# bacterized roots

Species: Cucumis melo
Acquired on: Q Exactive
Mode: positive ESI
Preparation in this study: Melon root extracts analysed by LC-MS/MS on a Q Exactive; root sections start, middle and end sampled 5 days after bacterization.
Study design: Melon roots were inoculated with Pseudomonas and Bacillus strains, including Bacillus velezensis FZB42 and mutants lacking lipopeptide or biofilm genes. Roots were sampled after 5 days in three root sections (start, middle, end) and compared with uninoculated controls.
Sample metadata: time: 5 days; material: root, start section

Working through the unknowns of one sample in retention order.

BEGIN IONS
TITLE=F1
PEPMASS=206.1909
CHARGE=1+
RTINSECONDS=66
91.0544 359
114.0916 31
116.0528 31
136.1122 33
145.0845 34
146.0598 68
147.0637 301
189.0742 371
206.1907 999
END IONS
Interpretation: Tentative composition C14H24N+.

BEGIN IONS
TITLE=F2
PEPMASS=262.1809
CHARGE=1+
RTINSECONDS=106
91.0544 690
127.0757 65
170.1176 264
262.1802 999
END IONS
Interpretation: Ion C16H24NO2+, likely [M]+ of C16H24NO2; structure open.
Peak formulas, by exact mass: 91.0544: C7H7+ | 127.0757: C7H11O2+ | 170.1176: C9H16NO2+ (C7H8 lost) | 262.1802: precursor

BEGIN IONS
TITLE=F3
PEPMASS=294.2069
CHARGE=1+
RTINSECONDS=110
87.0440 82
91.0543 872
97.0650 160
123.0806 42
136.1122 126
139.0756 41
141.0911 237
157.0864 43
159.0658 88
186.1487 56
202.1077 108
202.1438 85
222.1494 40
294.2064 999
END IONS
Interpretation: Tentative composition C17H28NO3+. This scan alone may not settle the call.
Peak formulas, by exact mass: 87.0440: C4H7O2+ | 91.0543: C7H7+ | 97.0650: C6H9O+ | 123.0806: C8H11O+ | 136.1122: C9H14N+ | 139.0756: C8H11O2+ | 141.0911: C8H13O2+ | 157.0864: C8H13O3+ | 186.1487: C10H20NO2+ | 202.1438: C10H20NO3+ (C7H8 lost) | 222.1494: C13H20NO2+ (C4H8O lost) | 294.2064: precursor
